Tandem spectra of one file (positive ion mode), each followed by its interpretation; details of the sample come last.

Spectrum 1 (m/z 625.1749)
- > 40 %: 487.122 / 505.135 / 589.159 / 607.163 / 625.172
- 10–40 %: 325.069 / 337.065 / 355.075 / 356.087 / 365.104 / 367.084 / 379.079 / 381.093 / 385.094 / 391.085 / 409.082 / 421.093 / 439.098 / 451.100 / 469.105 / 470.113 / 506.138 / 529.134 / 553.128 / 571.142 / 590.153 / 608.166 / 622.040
Ion formula C28H33O16+; adduct and structure open. This scan alone may not settle the call. Estimated probability 0.96. Retention 118 s.
Peak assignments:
- 325.069 C18H13O6+
- 367.084 C13H19O12+
- 381.093 C21H17O7+
- 385.094 C13H21O13+
- 391.085 C15H19O12+
- 409.082 C11H21O16+
- 487.122 C24H23O11+ loss of C4H10O5
- 505.135 C24H25O12+ loss of C4H8O4
- 529.134 C26H25O12+ loss of C2H8O4
- 553.128 C28H25O12+ loss of H8O4
- 571.142 C28H27O13+ loss of 3 H2O
- 607.163 C28H31O15+ loss of H2O
- 625.172 C28H33O16+ (precursor)

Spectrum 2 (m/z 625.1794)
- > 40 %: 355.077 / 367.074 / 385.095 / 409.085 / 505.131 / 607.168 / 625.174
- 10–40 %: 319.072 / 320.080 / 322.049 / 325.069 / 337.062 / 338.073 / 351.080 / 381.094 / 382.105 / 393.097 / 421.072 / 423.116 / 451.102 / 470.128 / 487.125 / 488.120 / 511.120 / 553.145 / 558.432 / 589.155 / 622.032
Ion formula probably C28H33O16+. Estimated probability 0.72. Retention 114 s.
Peak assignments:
- 325.069 C18H13O6+
- 367.074 C9H19O15+
- 381.094 C21H17O7+
- 385.095 C13H21O13+
- 421.072 C19H17O11+
- 505.131 C24H25O12+ loss of C4H8O4
- 511.120 C26H23O11+ loss of C2H10O5
- 589.155 C28H29O14+ loss of 2 H2O
- 607.168 C28H31O15+ loss of H2O
- 625.174 C28H33O16+ (precursor)

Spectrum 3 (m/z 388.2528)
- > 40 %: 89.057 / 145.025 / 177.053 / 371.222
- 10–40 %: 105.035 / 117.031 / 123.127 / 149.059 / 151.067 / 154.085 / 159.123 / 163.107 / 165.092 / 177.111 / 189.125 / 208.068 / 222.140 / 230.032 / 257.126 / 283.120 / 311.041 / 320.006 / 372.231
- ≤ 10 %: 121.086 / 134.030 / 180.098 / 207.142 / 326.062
Ion formula C16H38NO9+; adduct and structure open. This scan alone may not settle the call. Much of the strong signal is not assigned to this ion. Retention 109 s.

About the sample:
Organism or sample type: Citrus sinensis
Acquired on: maXis 4G
Strain: Valencia orange
Material: leaf
Extract: ethanol
Study: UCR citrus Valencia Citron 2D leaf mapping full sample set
